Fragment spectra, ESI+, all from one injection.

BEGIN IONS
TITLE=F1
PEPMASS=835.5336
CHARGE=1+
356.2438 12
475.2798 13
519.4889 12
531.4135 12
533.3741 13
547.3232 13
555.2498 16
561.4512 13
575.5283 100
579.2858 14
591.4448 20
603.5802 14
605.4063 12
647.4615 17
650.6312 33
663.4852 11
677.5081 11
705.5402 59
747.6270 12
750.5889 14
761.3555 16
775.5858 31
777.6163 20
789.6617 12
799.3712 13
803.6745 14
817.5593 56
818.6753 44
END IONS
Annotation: Ion formula probably C48H76NaO10+. RT = 15.3 min

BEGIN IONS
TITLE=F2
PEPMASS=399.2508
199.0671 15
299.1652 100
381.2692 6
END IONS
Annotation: Composition C18H40O7P+; not identified further. This scan alone may not settle the call. Some main peaks are unassigned, so the spectrum may be mixed. RT = 14.5 min

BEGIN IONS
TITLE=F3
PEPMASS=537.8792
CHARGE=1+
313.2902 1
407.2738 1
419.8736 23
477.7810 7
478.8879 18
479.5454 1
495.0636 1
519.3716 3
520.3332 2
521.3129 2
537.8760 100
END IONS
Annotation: Reads as inorganic or metal-containing ion. This scan alone may not settle the call. (p = 0.78). RT = 15.0 min

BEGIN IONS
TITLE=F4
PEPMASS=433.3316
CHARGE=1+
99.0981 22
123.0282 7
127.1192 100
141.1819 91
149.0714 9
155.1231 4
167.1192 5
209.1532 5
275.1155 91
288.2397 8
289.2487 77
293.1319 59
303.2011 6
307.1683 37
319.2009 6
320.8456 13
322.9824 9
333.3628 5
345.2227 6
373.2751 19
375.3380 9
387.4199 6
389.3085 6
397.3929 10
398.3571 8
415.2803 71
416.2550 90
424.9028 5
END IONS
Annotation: Ion formula probably C27H45O4+. This scan alone may not settle the call. Some main peaks are unassigned, so the spectrum may be mixed. RT = 14.3 min

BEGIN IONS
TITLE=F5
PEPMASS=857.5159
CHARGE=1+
282.9796 100
575.5210 37 C41H67O+
597.5127 90
601.2502 3
615.5210 9 C36H71O7+
END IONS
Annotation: Likely formula C43H79O13P ([M+Na]+, ion C43H79NaO13P+). Class: Glycerophospholipids. This scan alone may not settle the call. (p = 0.79). RT = 15.3 min

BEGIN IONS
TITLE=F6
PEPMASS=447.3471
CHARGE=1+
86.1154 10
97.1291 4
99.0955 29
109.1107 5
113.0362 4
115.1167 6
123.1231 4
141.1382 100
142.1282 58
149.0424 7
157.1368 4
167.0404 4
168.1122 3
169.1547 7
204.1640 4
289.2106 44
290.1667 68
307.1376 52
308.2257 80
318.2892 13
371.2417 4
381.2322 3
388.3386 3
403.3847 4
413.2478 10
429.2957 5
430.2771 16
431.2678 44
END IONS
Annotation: Ion formula probably C28H47O4+. This scan alone may not settle the call. Some main peaks are unassigned, so the spectrum may be mixed. RT = 15.1 min

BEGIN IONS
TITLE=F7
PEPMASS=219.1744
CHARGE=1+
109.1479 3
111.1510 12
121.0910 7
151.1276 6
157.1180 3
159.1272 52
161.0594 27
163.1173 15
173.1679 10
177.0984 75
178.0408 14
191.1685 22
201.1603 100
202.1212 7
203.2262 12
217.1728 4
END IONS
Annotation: Ion formula probably C15H23O+. RT = 14.7 min

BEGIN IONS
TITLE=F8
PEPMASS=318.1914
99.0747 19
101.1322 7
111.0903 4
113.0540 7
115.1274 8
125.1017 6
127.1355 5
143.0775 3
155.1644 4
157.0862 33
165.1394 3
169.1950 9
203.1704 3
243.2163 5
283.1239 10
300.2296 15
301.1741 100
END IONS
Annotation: Composition C15H28NO6+; not identified further. This scan alone may not settle the call. Some main peaks are unassigned, so the spectrum may be mixed. RT = 15.1 min

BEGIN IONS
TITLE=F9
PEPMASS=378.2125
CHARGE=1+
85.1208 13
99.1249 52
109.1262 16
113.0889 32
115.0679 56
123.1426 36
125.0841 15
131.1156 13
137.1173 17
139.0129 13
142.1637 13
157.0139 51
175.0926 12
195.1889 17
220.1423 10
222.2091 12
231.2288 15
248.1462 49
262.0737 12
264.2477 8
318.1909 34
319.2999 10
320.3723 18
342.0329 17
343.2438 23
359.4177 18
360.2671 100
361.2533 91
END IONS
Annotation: Mass differences fit C2H4O2 to 318.1909. Low-mass fragments fit 157.0139 C6H5O5+. RT = 15.0 min

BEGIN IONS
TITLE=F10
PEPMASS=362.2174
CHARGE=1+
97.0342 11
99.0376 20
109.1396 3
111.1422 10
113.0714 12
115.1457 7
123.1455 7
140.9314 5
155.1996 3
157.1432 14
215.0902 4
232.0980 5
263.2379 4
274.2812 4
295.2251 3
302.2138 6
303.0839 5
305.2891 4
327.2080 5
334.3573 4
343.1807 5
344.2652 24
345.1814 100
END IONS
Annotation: Composition C17H32NO7+; not identified further. This scan alone may not settle the call. RT = 14.6 min

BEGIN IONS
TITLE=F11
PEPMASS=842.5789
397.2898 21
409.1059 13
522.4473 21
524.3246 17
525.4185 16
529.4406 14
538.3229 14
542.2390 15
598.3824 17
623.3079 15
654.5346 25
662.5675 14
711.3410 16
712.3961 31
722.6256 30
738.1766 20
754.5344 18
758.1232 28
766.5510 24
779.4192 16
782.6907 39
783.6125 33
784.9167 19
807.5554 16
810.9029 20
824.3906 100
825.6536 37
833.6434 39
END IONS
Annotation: Ion formula probably C50H76N5O6+. This ion alone may not settle the call. Some main peaks are unassigned, so the spectrum may be mixed. RT = 14.7 min

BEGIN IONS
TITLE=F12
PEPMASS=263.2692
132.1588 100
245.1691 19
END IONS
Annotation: Ion formula probably C14H35N2O2+. This scan alone may not settle the call. Some main peaks are unassigned, so the spectrum may be mixed. RT = 14.3 min

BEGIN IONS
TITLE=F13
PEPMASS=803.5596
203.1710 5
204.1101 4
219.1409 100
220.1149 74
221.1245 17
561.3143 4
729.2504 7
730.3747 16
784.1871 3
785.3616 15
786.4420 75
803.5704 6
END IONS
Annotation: Ion formula probably C48H73N4O6+. What was isolated is the M+2 isotope of that ion. RT = 14.6 min

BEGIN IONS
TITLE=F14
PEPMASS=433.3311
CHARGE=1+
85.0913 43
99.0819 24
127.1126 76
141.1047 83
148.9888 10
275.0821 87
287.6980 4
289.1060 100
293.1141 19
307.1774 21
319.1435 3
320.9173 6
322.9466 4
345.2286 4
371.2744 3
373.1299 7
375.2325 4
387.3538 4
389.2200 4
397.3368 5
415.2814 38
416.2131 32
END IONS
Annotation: Ion formula probably C27H45O4+. Some main peaks are unassigned, so the spectrum may be mixed. RT = 14.7 min

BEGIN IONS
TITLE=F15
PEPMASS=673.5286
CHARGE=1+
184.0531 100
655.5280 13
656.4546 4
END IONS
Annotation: Probably SM 32:2;O2, C37H73N2O6P, as [M+H]+. This scan alone may not settle the call. (p = 0.75). RT = 14.2 min

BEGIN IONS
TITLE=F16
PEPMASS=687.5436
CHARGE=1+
184.0994 100 C12H12N2+•
669.5573 13
END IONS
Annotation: Likely formula C38H75N2O6P ([M+H]+, ion C38H76N2O6P+). Class: Sphingolipids. This scan alone may not settle the call. (p = 0.88). RT = 15.4 min

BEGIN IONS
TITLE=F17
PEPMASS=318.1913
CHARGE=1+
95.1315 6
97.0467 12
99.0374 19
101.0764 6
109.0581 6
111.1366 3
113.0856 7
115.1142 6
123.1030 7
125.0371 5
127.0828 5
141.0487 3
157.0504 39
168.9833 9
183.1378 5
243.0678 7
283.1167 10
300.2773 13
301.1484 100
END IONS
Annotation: Composition C15H28NO6+; not identified further. This scan alone may not settle the call. Some main peaks are unassigned, so the spectrum may be mixed. RT = 14.7 min

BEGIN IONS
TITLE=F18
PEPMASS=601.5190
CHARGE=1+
91.0540 3 C7H7+
93.0697 12 C7H9+
95.0853 44 C7H11+
97.1010 15 C7H13+
105.0696 4 C8H9+
107.0855 11 C8H11+
109.1012 32 C8H13+
111.1167 6 C8H15+
119.0854 4 C9H11+
121.1012 23 C9H13+
123.1169 19 C9H15+
133.1012 8 C10H13+
135.1169 21 C10H15+
137.1327 10 C10H17+
147.1171 6 C11H15+
149.1327 13 C11H17+
151.1484 5 C11H19+
153.1276 4 C10H17O+
161.1327 6 C12H17+
163.1483 8 C12H19+
165.1641 4 C12H21+
175.1482 7 C13H19+
177.1641 3 C13H21+
245.2265 4 C18H29+
247.2424 8 C18H31+
263.2373 16 C18H31O+
265.2527 20 C18H33O+
601.5192 100 C39H69O4+ precursor
END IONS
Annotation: Likely formula C39H70O5 ([M+H-H2O]+, ion C39H69O4+). (p = 0.84). RT = 15.4 min

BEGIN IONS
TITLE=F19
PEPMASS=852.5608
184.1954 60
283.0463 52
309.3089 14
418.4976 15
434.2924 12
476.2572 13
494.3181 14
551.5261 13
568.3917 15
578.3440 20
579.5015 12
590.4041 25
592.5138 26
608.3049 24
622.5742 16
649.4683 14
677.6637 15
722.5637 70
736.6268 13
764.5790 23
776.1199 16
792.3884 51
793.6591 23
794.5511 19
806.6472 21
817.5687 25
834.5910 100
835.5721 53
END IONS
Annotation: Ion formula probably C43H83NO13P+. This ion alone may not settle the call. RT = 15.2 min

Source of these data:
Species: Homo sapiens
MS platform: LTQ Velos ETD
Sample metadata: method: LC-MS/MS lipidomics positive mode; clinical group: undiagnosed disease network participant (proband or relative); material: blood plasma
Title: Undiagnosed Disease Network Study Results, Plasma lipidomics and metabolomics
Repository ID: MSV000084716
